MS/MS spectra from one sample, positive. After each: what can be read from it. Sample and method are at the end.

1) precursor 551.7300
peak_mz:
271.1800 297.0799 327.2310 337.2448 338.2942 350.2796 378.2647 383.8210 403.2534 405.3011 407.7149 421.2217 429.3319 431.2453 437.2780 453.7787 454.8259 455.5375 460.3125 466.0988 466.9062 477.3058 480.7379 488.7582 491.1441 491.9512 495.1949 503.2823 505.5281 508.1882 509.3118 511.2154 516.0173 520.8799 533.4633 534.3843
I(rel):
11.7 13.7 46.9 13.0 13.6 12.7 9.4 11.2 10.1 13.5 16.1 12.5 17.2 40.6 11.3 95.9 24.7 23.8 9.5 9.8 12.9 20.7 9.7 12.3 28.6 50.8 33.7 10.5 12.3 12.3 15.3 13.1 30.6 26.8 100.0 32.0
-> Reads as inorganic or metal-containing ion. This scan alone may not settle the call. (p = 0.78). Elutes at 70 s.

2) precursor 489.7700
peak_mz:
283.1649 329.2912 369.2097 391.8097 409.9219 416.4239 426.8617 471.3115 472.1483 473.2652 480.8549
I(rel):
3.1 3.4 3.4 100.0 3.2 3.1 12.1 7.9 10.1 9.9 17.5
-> Reads as inorganic or metal-containing ion. This scan alone may not settle the call. (p = 0.78). Elutes at 19 s.

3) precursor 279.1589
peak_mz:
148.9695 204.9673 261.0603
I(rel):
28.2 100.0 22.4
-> Ion formula C16H23O4+; adduct and structure open. This scan alone may not settle the call. Some main peaks are unassigned, so the spectrum may be mixed. Elutes at 20 s.

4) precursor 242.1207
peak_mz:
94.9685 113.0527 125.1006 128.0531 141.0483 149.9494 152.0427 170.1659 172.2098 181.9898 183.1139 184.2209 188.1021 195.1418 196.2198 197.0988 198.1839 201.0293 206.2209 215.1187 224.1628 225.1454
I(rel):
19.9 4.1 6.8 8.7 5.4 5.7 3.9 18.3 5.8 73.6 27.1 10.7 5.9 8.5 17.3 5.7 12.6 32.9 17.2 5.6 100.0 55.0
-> Tentative composition C12H20NO2S+. This scan alone may not settle the call. Some main peaks are unassigned, so the spectrum may be mixed. Elutes at 16 s.

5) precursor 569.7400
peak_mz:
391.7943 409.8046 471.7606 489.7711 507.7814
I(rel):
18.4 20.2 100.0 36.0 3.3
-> Reads as inorganic or metal-containing ion. (p = 0.80). Elutes at 37 s.

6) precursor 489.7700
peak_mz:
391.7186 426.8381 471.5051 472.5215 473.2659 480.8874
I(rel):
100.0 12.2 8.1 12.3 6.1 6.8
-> Reads as inorganic or metal-containing ion. This scan alone may not settle the call. (p = 0.78). Elutes at 42 s.

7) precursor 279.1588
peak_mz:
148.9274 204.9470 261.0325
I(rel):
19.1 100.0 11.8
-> Tentative composition C16H23O4+. This scan alone may not settle the call. Some main peaks are unassigned, so the spectrum may be mixed. Elutes at 90 s.

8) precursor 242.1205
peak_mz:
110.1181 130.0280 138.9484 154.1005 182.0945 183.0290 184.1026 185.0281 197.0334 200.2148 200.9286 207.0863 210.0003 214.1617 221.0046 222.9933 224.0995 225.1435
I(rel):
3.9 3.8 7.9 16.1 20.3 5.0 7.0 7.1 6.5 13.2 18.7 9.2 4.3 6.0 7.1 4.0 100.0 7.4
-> Tentative composition C12H20NO2S+. This scan alone may not settle the call. Some main peaks are unassigned, so the spectrum may be mixed. Elutes at 110 s.

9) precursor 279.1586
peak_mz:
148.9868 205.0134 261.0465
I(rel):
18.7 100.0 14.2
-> Tentative composition C16H23O4+. This scan alone may not settle the call. Some main peaks are unassigned, so the spectrum may be mixed. Elutes at 66 s.

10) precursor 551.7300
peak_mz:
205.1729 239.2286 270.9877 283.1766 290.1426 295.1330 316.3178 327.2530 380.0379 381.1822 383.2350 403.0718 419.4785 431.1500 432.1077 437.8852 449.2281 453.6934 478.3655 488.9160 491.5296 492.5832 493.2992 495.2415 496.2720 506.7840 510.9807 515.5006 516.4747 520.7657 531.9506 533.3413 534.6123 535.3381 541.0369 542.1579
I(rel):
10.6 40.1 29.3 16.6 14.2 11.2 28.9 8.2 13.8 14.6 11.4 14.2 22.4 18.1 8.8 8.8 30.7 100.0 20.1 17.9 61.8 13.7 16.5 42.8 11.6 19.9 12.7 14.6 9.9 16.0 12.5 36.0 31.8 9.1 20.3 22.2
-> Reads as inorganic or metal-containing ion. This scan alone may not settle the call. (p = 0.78). Elutes at 92 s.

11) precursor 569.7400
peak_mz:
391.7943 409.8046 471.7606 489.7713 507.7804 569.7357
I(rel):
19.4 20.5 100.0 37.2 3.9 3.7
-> Reads as inorganic or metal-containing ion. (p = 0.80). Elutes at 72 s.

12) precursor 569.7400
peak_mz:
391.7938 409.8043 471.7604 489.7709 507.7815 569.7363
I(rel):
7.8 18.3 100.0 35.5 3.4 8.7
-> Reads as inorganic or metal-containing ion. (p = 0.80). Elutes at 108 s.

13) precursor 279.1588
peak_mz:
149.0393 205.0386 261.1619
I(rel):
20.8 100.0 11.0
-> Tentative composition C16H23O4+. This scan alone may not settle the call. Some main peaks are unassigned, so the spectrum may be mixed. Elutes at 113 s.

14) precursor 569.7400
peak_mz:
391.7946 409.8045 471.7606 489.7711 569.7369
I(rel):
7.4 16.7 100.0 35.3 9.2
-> Reads as inorganic or metal-containing ion. (p = 0.80). Elutes at 14 s.

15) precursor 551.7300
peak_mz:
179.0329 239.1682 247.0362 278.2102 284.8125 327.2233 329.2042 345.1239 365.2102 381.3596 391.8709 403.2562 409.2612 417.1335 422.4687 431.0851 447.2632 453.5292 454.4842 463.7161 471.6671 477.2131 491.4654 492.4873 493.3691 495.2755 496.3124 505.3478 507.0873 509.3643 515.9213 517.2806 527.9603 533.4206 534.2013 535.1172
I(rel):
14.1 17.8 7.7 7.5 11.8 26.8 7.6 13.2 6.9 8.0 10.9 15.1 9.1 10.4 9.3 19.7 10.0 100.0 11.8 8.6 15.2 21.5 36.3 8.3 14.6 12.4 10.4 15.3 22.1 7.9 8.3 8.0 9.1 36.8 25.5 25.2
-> Reads as inorganic or metal-containing ion. This scan alone may not settle the call. (p = 0.78). Elutes at 23 s.

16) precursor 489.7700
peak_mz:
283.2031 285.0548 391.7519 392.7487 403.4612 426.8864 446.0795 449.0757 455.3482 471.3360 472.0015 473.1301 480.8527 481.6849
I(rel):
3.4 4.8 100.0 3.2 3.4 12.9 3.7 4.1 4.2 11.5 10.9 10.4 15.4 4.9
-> Reads as inorganic or metal-containing ion. This scan alone may not settle the call. (p = 0.78). Elutes at 79 s.

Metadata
Instrument: LTQ Velos ETD
Sample: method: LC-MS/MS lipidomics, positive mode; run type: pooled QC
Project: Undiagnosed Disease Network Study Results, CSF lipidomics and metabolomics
